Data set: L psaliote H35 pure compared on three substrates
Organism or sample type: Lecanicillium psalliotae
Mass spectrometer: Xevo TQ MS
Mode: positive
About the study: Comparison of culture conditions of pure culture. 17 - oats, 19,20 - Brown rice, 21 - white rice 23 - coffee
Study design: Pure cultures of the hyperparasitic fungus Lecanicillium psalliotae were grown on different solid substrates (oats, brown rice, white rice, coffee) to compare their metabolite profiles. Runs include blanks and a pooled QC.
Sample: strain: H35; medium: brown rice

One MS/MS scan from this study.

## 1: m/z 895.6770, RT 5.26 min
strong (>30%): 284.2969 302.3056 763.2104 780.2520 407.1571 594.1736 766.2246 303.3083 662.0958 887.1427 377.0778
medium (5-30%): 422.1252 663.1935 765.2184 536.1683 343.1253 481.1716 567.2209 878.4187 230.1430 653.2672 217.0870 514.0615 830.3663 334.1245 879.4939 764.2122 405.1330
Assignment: Tentative composition C54H91N2O8+. Much of the strong signal is not assigned to this ion.
